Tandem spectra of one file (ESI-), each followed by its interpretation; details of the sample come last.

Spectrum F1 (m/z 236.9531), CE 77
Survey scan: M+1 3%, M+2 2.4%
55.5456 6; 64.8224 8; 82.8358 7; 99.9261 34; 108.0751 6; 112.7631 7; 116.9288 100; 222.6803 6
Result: Likely inorganic or metal-containing ion. A better scan would help confirm this. It comes off at 14.2 min.

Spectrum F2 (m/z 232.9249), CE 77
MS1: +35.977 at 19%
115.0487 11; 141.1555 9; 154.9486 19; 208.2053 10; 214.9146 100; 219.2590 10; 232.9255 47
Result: Likely inorganic or metal-containing ion. A better scan would help confirm this. It comes off at 14.2 min.

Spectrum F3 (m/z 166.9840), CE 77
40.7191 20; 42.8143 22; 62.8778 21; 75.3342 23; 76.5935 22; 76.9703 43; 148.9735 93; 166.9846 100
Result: Likely inorganic or metal-containing ion. It comes off at 14.2 min.

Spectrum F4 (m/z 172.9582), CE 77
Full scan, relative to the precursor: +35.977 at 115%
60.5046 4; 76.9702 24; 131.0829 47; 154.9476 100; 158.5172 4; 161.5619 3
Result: The ion is C2H5O5S2-. A better scan would help confirm this. It comes off at 14.2 min.
Fragment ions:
  154.9476: C2H3O4S2- (loss of H2O)
  76.9702: CHO2S- (loss of CH4O3S)

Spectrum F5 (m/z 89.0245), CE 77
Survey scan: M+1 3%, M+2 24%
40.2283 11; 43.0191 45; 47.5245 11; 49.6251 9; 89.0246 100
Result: The ion is C3H5O3-. A better scan would help confirm this. It comes off at 14.2 min.
Fragment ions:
  89.0246: C3H5O3- (precursor)
  43.0191: C2H3O- (loss of CH2O2)

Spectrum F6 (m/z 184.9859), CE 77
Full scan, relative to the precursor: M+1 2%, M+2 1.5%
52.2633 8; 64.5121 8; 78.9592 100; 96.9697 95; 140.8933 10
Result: Tentatively 3-phosphoglyceric acid, O=C(O)C(O)COP(=O)(O)O or a related isomer (C3H7O7P, [M-H]-). It comes off at 14.2 min.
Fragment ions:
  96.9697: H2O4P- (loss of C3H4O3)
  78.9592: O3P-
Candidates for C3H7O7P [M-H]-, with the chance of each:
  0.47 3-phosphoglyceric acid, O=C(O)C(O)COP(=O)(O)O
  0.21 2-phosphoglyceric acid, O=C(O)C(CO)OP(=O)(O)O
  0.05 (3-hydroperoxy-2-oxopropyl) dihydrogen phosphate, O=C(COO)COP(=O)(O)O
  0.27 none of these

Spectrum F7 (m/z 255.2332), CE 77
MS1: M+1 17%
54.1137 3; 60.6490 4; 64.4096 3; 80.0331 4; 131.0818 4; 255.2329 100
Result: The ion is C16H31O2-. A better scan would help confirm this. It comes off at 14.2 min.

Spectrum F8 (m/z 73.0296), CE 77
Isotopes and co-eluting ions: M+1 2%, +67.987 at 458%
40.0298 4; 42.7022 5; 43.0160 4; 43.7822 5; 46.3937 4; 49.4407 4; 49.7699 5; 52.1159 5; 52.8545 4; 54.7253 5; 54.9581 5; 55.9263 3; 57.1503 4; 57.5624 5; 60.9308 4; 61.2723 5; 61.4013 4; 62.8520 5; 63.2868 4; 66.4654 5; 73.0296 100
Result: The ion is C3H5O2-. It comes off at 14.2 min.

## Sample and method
Species: Escherichia coli
Instrument: Thermo Orbitrap Exploris 240
Dose: 4x MIC
Strain: clinical isolate
Material: bacterial cell pellet
Time: 4 h
Data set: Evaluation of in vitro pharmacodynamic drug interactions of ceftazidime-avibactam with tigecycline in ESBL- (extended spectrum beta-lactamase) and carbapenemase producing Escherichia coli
